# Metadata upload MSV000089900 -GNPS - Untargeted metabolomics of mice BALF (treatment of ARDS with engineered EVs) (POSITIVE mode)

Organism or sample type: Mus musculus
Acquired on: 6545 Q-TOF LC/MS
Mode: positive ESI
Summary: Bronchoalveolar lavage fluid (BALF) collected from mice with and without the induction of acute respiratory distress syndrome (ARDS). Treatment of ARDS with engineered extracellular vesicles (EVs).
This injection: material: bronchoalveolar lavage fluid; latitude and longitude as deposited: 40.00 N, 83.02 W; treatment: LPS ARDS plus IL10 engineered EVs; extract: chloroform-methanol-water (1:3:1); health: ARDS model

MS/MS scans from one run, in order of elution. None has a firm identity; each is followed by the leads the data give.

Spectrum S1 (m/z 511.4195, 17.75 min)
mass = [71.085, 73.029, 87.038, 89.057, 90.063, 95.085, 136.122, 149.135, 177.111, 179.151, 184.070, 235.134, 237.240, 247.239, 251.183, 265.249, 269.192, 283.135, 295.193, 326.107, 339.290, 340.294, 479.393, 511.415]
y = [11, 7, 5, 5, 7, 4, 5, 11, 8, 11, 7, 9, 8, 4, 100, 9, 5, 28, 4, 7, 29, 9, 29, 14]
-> Precursor loses CH4O to 479.393. No confident formula. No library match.

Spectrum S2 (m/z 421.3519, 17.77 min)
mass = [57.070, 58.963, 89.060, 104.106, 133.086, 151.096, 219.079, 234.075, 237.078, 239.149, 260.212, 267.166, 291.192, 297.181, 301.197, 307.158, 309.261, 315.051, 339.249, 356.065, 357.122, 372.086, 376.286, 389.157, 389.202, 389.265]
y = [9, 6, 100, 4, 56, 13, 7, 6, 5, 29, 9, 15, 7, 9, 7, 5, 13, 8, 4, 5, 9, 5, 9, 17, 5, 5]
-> Ion formula probably C23H49O6+.
Annotated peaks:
  57.070 = C4H9+
  151.096 = C6H15O4+
  239.149 = C10H23O6+

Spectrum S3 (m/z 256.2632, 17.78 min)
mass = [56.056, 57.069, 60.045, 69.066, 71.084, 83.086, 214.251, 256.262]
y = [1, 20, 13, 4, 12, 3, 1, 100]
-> Ion C16H34NO+, likely [M+H]+ of C16H33NO; structure open.
Annotated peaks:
  57.069 = C4H9+
  60.045 = C2H6NO+
  71.084 = C5H11+
  83.086 = C6H11+
  214.251 = C14H32N+
  256.262 = precursor

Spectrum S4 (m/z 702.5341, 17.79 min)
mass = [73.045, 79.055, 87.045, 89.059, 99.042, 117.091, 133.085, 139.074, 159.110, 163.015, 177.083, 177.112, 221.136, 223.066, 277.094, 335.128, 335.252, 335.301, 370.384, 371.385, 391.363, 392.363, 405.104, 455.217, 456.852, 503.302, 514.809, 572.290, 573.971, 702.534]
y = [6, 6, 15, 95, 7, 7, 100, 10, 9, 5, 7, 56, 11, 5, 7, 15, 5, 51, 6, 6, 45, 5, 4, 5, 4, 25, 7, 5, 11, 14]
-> Ion C35H76NO12+, likely [M+NH4]+ of C35H72O12; structure open.
Annotated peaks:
  79.055 = C6H7+
  87.045 = C4H7O2+
  89.059 = C4H9O2+
  99.042 = C5H7O2+
  117.091 = C6H13O2+
  133.085 = C6H13O3+
  139.074 = C8H11O2+
  177.112 = C8H17O4+
  221.136 = C10H21O5+
  371.385 = C24H51O2+
  503.302 = C22H47O12+
  702.534 = precursor
Possible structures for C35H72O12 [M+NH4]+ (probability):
  CCCCCCCCCCCCCOCCOCCOCCOCCOCCOCCOCCOCCOCCOCCOCCO (0.21)
  CC(C)CCCCCCCCCCOCCOCCOCCOCCOCCOCCOCCOCCOCCOCCOCCO (0.08)
  not listed (0.71)

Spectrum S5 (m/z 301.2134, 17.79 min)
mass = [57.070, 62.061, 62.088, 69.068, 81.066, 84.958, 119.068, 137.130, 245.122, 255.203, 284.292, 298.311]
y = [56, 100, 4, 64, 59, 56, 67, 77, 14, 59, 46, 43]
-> No confident formula. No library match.

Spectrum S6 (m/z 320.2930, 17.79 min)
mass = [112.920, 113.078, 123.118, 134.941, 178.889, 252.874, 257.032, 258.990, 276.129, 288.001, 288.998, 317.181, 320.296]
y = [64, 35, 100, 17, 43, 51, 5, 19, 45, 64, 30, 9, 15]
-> The ion is C19H39NNaO+. Another ion of the same compound would help confirm this. Much of the strong signal is not assigned to this ion.

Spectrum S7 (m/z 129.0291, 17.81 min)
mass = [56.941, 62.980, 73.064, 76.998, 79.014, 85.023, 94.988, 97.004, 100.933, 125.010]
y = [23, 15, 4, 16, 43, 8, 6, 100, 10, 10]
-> Likely inorganic or metal-containing ion. This scan alone may not settle the call.

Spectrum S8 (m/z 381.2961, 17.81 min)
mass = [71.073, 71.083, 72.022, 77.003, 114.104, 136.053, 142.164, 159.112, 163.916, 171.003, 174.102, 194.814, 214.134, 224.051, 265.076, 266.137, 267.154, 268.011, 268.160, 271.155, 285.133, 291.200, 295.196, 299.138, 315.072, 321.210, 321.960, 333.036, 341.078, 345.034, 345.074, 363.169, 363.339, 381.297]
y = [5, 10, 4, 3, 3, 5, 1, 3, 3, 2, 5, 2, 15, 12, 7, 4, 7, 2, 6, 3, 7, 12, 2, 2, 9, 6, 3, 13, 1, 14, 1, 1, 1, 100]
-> The ion is C21H42NaO4+. Another ion of the same compound would help confirm this.

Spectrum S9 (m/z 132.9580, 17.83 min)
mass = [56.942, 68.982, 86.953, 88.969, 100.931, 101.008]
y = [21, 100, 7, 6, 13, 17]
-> Likely inorganic or metal-containing ion.

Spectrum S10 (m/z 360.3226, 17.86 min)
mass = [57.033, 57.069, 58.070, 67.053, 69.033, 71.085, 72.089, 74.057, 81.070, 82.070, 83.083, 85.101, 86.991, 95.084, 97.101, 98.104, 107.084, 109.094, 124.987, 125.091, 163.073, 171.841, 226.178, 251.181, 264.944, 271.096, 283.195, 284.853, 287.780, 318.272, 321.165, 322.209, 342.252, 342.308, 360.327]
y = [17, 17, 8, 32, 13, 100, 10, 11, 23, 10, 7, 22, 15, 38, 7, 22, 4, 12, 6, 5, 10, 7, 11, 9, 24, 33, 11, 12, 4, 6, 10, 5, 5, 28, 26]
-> No confident formula. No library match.

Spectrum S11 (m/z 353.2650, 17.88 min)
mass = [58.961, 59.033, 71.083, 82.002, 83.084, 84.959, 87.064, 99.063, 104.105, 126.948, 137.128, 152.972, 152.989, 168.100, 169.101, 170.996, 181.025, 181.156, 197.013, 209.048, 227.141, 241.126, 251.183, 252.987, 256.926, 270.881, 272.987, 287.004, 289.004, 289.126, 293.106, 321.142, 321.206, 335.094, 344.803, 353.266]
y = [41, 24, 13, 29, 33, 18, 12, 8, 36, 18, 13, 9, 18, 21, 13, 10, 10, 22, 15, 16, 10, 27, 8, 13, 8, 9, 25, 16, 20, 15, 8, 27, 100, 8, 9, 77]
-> No confident formula. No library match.

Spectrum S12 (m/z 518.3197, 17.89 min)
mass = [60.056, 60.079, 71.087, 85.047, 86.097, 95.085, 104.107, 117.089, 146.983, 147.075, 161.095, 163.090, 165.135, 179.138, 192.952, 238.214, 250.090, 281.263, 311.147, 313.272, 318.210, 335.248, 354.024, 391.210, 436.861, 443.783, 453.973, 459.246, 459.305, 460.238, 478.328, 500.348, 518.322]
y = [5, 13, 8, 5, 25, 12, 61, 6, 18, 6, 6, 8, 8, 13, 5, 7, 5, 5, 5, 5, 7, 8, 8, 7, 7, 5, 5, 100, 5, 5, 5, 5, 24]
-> Probably LPC 16:0, C24H50NO7P, as [M+Na]+.
Annotated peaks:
  60.079 = C3H10N+
  86.097 = C5H12N+
  95.085 = C7H11+
  104.107 = C5H14NO+
  117.089 = C6H13O2+
  146.983 = C4H4O4P+
  161.095 = C11H13O+
  313.272 = C19H37O3+
  459.246 = C21H41NaO7P+
  460.238 = C20H40NNaO7P+
  518.322 = precursor

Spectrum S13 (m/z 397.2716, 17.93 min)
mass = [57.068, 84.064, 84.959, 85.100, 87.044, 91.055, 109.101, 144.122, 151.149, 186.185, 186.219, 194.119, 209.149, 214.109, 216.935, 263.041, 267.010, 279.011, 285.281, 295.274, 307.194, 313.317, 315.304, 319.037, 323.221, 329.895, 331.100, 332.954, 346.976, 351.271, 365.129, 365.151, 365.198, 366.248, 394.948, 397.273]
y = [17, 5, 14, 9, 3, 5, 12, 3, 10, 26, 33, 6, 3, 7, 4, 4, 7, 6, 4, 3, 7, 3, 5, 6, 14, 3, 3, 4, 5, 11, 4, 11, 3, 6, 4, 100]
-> Ion formula probably C21H42KO4+. Another ion of the same compound would help confirm this.

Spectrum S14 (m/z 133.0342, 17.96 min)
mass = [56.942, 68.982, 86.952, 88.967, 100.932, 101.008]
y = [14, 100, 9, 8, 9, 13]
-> Likely magnesium adduct ion: MgC3H9O4+.

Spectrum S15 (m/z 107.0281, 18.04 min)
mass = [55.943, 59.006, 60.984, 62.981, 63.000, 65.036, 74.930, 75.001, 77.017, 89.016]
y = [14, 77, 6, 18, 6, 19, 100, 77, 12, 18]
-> Precursor loses H2O to 89.016, CH2O to 77.017, CH4O to 75.001. No confident formula. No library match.

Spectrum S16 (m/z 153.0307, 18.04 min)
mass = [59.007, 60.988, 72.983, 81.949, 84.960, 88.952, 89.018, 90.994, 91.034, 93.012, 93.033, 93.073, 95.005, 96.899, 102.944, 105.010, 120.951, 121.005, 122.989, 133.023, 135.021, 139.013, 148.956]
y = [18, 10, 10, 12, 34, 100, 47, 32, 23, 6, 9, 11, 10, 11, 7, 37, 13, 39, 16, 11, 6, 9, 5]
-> Ion formula probably C4H10O4P+. Much of the strong signal is not assigned to this ion.
